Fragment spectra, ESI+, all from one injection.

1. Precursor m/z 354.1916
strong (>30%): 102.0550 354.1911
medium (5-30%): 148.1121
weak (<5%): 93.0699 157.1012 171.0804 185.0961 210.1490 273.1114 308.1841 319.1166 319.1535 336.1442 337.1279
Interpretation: Best ion formula, uncertain: C18H28NO6+. RT 256 s.
Fragment ions: m/z 93.0699 C7H9+; m/z 102.0550 C4H8NO2+; m/z 148.1121 C10H14N+; m/z 157.1012 C12H13+; m/z 171.0804 C12H11O+; m/z 185.0961 C13H13O+; m/z 210.1490 C12H20NO2+; m/z 273.1114 C16H17O4+ (C2H11NO2 lost); m/z 319.1535 C18H23O5+ (H2O + NH3 lost); m/z 354.1911 precursor

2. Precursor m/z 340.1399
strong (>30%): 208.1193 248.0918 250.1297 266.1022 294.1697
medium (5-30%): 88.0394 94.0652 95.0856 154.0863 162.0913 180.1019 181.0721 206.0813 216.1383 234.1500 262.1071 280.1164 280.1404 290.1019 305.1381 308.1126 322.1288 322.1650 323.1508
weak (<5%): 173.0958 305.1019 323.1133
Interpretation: C16H22NO7+; most likely C16H21NO7 as [M+H]+. No structure assigned. RT 256 s.
Fragment ions: m/z 88.0394 C3H6NO2+; m/z 94.0652 C6H8N+; m/z 95.0856 C7H11+; m/z 154.0863 C8H12NO2+; m/z 162.0913 C10H12NO+; m/z 173.0958 C12H13O+; m/z 180.1019 C10H14NO2+; m/z 206.0813 C11H12NO3+; m/z 216.1383 C14H18NO+; m/z 248.0918 C13H14NO4+ (C3H8O3 lost); m/z 262.1071 C14H16NO4+ (C2H6O3 lost); m/z 266.1022 C13H16NO5+ (C3H6O2 lost); m/z 290.1019 C15H16NO5+ (CH6O2 lost); m/z 305.1019 C16H17O6+ (H2O + NH3 lost); m/z 308.1126 C15H18NO6+ (CH4O lost); m/z 322.1288 C16H20NO6+ (H2O lost); m/z 323.1133 C16H19O7+ (NH3 lost)

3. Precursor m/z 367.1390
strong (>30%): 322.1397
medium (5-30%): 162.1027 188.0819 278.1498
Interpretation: Composition C18H23O8+; not identified further. This scan alone may not settle the call. RT 258 s.

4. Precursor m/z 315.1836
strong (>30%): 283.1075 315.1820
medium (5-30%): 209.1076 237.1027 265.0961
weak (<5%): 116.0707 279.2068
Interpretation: Probably not a sample metabolite as such: calcium adduct ion, CaC13H29N3O3+. RT 259 s.

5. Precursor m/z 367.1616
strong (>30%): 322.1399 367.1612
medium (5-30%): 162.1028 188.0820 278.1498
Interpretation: Best ion formula, uncertain: C16H23N4O6+. RT 259 s.
Fragment ions: m/z 162.1028 C9H12N3+; m/z 188.0820 C10H10N3O+; m/z 278.1498 C14H20N3O3+ (C2H3NO3 lost); m/z 322.1399 C15H20N3O5+ (CH3NO lost); m/z 367.1612 precursor

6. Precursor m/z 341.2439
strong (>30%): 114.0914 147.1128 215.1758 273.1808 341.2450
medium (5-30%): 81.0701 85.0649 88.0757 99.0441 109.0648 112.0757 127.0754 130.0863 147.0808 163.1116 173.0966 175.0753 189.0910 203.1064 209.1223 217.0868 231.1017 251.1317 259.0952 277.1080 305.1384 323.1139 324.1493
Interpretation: C18H33N2O4+; most likely C18H32N2O4 as [M+H]+. No structure assigned. RT 262 s.
Fragment ions: m/z 81.0701 C6H9+; m/z 85.0649 C5H9O+; m/z 88.0757 C4H10NO+; m/z 99.0441 C5H7O2+; m/z 109.0648 C7H9O+; m/z 112.0757 C6H10NO+; m/z 114.0914 C6H12NO+; m/z 127.0754 C7H11O2+; m/z 130.0863 C6H12NO2+; m/z 147.0808 C10H11O+; m/z 147.1128 C6H15N2O2+; m/z 163.1116 C11H15O+; m/z 173.0966 C12H13O+; m/z 175.0753 C11H11O2+; m/z 215.1758 C11H23N2O2+; m/z 273.1808 C13H25N2O4+ (C5H8 lost); m/z 341.2450 precursor

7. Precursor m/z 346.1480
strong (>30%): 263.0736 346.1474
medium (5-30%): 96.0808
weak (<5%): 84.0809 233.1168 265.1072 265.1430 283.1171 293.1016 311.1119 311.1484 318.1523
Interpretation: Likely metal adduct ion. RT 265 s.

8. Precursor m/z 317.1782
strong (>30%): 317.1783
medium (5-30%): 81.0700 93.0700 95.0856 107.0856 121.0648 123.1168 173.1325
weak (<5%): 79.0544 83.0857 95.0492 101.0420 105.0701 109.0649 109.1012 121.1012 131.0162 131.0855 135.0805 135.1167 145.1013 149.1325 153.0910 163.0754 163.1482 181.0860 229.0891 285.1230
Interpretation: Fragments with one fitting formula: 173.1325 C13H17+, 163.1482 C12H19+, 149.1325 C11H17+, 145.1013 C11H13+, 135.1167 C10H15+, 131.0855 C10H11+, 123.1168 C9H15+, 121.1012 C9H13+, 109.1012 C8H13+, 109.0649 C7H9O+, 107.0856 C8H11+, 105.0701 C8H9+, 95.0856 C7H11+, 95.0492 C6H7O+, 93.0700 C7H9+, 83.0857 C6H11+, 81.0700 C6H9+, 79.0544 C6H7+. Candidate ion formulas, none certain: C16H29O4S+ 0.37. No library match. RT 268 s.

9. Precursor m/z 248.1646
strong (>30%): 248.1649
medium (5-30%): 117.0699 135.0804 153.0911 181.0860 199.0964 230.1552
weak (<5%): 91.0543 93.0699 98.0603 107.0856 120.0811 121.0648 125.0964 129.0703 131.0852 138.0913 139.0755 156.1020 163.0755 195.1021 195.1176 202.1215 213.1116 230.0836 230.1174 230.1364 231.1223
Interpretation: C15H22NO2+; most likely C15H21NO2 as [M+H]+. No structure assigned. RT 268 s.
Fragment ions: m/z 91.0543 C7H7+; m/z 93.0699 C7H9+; m/z 98.0603 C5H8NO+; m/z 107.0856 C8H11+; m/z 117.0699 C9H9+; m/z 120.0811 C8H10N+; m/z 121.0648 C8H9O+; m/z 125.0964 C8H13O+; m/z 129.0703 C10H9+; m/z 131.0852 C10H11+; m/z 135.0804 C9H11O+; m/z 138.0913 C8H12NO+; m/z 139.0755 C8H11O2+; m/z 153.0911 C9H13O2+ (C6H9N lost); m/z 156.1020 C8H14NO2+ (C7H8 lost); m/z 163.0755 C10H11O2+ (C5H11N lost); m/z 195.1176 C15H15+ (2 H2O + NH3 lost); m/z 248.1649 precursor

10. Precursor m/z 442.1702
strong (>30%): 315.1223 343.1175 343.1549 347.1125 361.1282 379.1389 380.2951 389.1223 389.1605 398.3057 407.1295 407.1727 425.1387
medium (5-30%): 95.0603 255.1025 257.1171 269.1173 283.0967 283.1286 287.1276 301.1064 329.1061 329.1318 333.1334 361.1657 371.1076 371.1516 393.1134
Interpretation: Best ion formula, uncertain: C20H28NO10+. This scan alone may not settle the call. RT 269 s.
Fragment ions: m/z 257.1171 C16H17O3+; m/z 269.1173 C17H17O3+; m/z 283.0967 C17H15O4+; m/z 287.1276 C17H19O4+; m/z 301.1064 C17H17O5+; m/z 315.1223 C18H19O5+; m/z 333.1334 C18H21O6+; m/z 343.1175 C19H19O6+ (CH9NO4 lost); m/z 347.1125 C18H19O7+ (C2H9NO3 lost); m/z 361.1282 C19H21O7+ (CH7NO3 lost); m/z 379.1389 C19H23O8+ (CH5NO2 lost); m/z 389.1223 C20H21O8+ (2 H2O + NH3 lost)

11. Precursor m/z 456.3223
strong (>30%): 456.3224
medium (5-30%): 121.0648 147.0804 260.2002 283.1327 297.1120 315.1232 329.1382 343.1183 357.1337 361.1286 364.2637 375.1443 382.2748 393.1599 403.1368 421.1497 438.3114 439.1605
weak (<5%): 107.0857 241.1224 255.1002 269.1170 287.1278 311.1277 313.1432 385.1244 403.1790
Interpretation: Mass differences fit H2O to 438.3114. Fragments with one fitting formula: 121.0648 C8H9O+, 107.0857 C8H11+. No formula scored well. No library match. RT 269 s.

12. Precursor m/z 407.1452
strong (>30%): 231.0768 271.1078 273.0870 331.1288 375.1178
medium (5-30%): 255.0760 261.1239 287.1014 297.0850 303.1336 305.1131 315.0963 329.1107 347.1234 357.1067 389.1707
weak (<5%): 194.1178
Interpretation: Best ion formula, uncertain: C19H23N2O8+. RT 270 s.
Fragment ions: m/z 194.1178 C11H16NO2+; m/z 231.0768 C12H11N2O3+; m/z 255.0760 C14H11N2O3+; m/z 261.1239 C14H17N2O3+; m/z 271.1078 C15H15N2O3+; m/z 273.0870 C14H13N2O4+; m/z 303.1336 C16H19N2O4+; m/z 305.1131 C15H17N2O5+; m/z 331.1288 C17H19N2O5+ (C2H4O3 lost); m/z 347.1234 C17H19N2O6+ (C2H4O2 lost); m/z 375.1178 C18H19N2O7+ (CH4O lost)

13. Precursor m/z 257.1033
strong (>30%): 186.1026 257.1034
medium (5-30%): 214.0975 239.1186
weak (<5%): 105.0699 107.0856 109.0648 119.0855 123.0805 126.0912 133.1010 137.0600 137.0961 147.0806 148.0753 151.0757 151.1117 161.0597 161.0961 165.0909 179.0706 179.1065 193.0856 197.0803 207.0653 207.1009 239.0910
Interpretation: [M+H]+ of C13H12N4O2; a weak lead is Lumiflavin, Cc1cc2nc3c(O)nc(=O)nc-3n(C)c2cc1C or something close to it. RT 272 s.
Fragment ions: m/z 105.0699 C8H9+; m/z 109.0648 C7H9O+; m/z 119.0855 C9H11+; m/z 133.1010 C10H13+; m/z 137.0600 C8H9O2+; m/z 147.0806 C10H11O+; m/z 148.0753 C9H10NO+; m/z 151.0757 C9H11O2+; m/z 161.0597 C10H9O2+ (C3H4N4 lost); m/z 161.0961 C11H13O+ (C2N4O lost); m/z 186.1026 C11H12N3+ (C2HNO2 lost); m/z 214.0975 C12H12N3O+ (HNCO lost); m/z 257.1034 precursor
Candidates for C13H12N4O2 [M+H]+, with the chance of each: Lumiflavin, Cc1cc2nc3c(O)nc(=O)nc-3n(C)c2cc1C, p=0.18; none of these, p=0.82

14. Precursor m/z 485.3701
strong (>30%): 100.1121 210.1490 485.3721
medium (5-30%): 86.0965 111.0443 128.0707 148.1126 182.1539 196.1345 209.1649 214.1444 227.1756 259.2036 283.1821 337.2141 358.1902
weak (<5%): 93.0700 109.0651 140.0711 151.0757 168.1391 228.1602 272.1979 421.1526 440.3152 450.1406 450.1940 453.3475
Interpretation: Best ion formula, uncertain: C25H49N4O5+. This scan alone may not settle the call. RT 277 s.
Fragment ions: m/z 86.0965 C5H12N+; m/z 93.0700 C7H9+; m/z 100.1121 C6H14N+; m/z 109.0651 C7H9O+; m/z 111.0443 C6H7O2+; m/z 128.0707 C6H10NO2+; m/z 140.0711 C7H10NO2+; m/z 148.1126 C10H14N+; m/z 151.0757 C9H11O2+; m/z 168.1391 C10H18NO+; m/z 182.1539 C11H20NO+; m/z 209.1649 C12H21N2O+; m/z 210.1490 C12H20NO2+; m/z 214.1444 C11H20NO3+; m/z 227.1756 C12H23N2O2+; m/z 228.1602 C12H22NO3+; m/z 259.2036 C16H25N3+•; m/z 485.3721 precursor

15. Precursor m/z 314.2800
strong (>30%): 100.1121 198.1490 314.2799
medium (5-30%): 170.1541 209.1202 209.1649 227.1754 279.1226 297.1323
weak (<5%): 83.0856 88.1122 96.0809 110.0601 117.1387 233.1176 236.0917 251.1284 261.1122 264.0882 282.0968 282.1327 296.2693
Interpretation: C17H36N3O2+; most likely C17H35N3O2 as [M+H]+. No structure assigned. RT 277 s.
Fragment ions: m/z 83.0856 C6H11+; m/z 88.1122 C5H14N+; m/z 96.0809 C6H10N+; m/z 100.1121 C6H14N+; m/z 110.0601 C6H8NO+; m/z 117.1387 C6H17N2+; m/z 170.1541 C10H20NO+; m/z 198.1490 C11H20NO2+; m/z 227.1754 C12H23N2O2+ (C5H13N lost); m/z 296.2693 C17H34N3O+ (H2O lost); m/z 314.2799 precursor
Candidates for C17H35N3O2 [M+H]+, with the chance of each: CCCCCNC(=O)CCCCC(=O)NCCCCCCN (in silico), p=0.16; none of these, p=0.84

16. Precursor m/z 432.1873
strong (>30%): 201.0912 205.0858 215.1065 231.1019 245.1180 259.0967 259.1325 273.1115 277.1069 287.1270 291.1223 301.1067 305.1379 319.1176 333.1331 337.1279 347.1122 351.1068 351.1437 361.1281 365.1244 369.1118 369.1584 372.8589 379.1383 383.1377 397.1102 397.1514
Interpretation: C19H30NO10+; most likely C19H26O10 as [M+NH4]+. No structure assigned. RT 278 s.
Fragment ions: m/z 201.0912 C13H13O2+; m/z 205.0858 C12H13O3+; m/z 215.1065 C14H15O2+; m/z 231.1019 C14H15O3+; m/z 259.1325 C16H19O3+; m/z 273.1115 C16H17O4+; m/z 287.1270 C17H19O4+; m/z 291.1223 C16H19O5+; m/z 301.1067 C17H17O5+; m/z 305.1379 C17H21O5+; m/z 319.1176 C17H19O6+; m/z 333.1331 C18H21O6+ (CH9NO4 lost); m/z 337.1279 C17H21O7+ (C2H9NO3 lost); m/z 347.1122 C18H19O7+ (CH11NO3 lost); m/z 351.1068 C17H19O8+ (C2H11NO2 lost); m/z 351.1437 C18H23O7+ (CH7NO3 lost); m/z 361.1281 C19H21O7+ (H9NO3 lost); m/z 365.1244 C18H21O8+ (CH9NO2 lost); m/z 379.1383 C19H23O8+ (2 H2O + NH3 lost)

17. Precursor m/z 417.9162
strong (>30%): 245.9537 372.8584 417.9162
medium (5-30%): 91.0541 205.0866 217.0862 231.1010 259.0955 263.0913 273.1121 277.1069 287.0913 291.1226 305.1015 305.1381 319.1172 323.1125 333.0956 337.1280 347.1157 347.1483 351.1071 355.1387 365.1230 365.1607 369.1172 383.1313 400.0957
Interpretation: Mass differences fit C2H7N to 372.8584. Fragments with one fitting formula: 91.0541 C7H7+. No formula scored well. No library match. RT 281 s.

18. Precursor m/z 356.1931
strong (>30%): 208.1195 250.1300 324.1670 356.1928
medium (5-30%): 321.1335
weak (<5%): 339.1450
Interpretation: Mass differences fit CH4O to 324.1670. No formula scored well. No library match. RT 281 s.

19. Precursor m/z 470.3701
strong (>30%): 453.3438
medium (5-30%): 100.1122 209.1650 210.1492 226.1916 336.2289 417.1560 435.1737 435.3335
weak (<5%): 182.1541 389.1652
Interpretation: [M+NH4]+ of C24H44N4O4; best candidate, uncertain: O=C1CCCCC(=O)NCCCCCCNC(=O)CCCCC(=O)NCCCCCCN1. Class: Lactams. RT 281 s.
Fragment ions: m/z 100.1122 C6H14N+; m/z 182.1541 C11H20NO+; m/z 209.1650 C12H21N2O+; m/z 210.1492 C12H20NO2+; m/z 226.1916 C12H24N3O+; m/z 435.3335 C24H43N4O3+ (H2O + NH3 lost); m/z 453.3438 C24H45N4O4+ (NH3 lost)
Candidates for C24H44N4O4 [M+NH4]+, with the chance of each: O=C1CCCCC(=O)NCCCCCCNC(=O)CCCCC(=O)NCCCCCCN1, p=0.64; none of these, p=0.36

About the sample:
Source given for the study: environmental samples
Instrument: Q Exactive
Preparation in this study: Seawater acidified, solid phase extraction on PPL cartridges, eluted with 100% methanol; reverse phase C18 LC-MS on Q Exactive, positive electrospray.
Extract: solid phase extraction (PPL), methanol
Material: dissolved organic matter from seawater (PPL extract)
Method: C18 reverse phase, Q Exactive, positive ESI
Project: Lab ETNP 2017 and 2018
Repository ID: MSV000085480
